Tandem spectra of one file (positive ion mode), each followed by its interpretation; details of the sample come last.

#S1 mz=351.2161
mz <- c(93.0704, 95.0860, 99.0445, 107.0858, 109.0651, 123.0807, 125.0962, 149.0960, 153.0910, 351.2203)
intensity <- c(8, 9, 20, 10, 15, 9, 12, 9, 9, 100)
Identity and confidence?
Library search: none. Candidate ion formulas, none certain: C20H31O5+ 0.87. Assuming C20H31O5+: main product ions: 153.0910 C9H13O2+, 149.0960 C10H13O+, 125.0962 C8H13O+, 123.0807 C8H11O+, 109.0651 C7H9O+, 107.0858 C8H11+, 99.0445 C5H7O2+, 95.0860 C7H11+, 93.0704 C7H9+. It comes off at 3.2 min.

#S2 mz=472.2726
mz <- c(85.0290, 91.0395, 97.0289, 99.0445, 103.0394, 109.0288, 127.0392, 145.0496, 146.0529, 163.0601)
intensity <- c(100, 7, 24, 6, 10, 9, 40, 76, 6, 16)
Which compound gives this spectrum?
Best ion formula, uncertain: C20H42NO11+. This scan alone may not settle the call. It comes off at 3.3 min.
Fragment ions: 85.0290 C4H5O2+; 91.0395 C3H7O3+; 97.0289 C5H5O2+; 99.0445 C5H7O2+; 103.0394 C4H7O3+; 109.0288 C6H5O2+; 127.0392 C6H7O3+; 145.0496 C6H9O4+; 163.0601 C6H11O5+
Chance of each structure for C20H38O11 [M+NH4]+: 10% CCCCCCCCOC1OC(CO)C(OC2OC(CO)C(O)C(O)C2O)C(O)C1O; 90% other

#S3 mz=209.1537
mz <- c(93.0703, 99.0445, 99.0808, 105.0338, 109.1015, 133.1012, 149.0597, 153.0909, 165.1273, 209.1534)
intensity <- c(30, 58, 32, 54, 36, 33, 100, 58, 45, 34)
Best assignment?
C13H21O2+; most likely C13H20O2 as [M+H]+. No structure assigned. It comes off at 3.1 min.
Fragment ions: 93.0703 C7H9+; 99.0445 C5H7O2+; 99.0808 C6H11O+; 105.0338 C7H5O+; 109.1015 C8H13+; 153.0909 C9H13O2+ loss of C4H8; 165.1273 C11H17O+ loss of C2H4O; 209.1534 C13H21O2+ (precursor)
Chance of each structure for C13H20O2 [M+H]+: 6% CC(=O)C=CC12OC1(C)CCCC2(C)C; 4% hydroxy-beta-ionone, CC(=O)C=CC1=C(C)CC(O)CC1(C)C; 90% other

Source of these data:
Listed for the study as a whole: Homo sapiens, environmental samples
Acquired on: Orbitrap (Q-Exactive)
Study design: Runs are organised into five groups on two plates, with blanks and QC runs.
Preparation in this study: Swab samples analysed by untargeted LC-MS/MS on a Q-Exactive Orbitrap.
Material: swab
Accession: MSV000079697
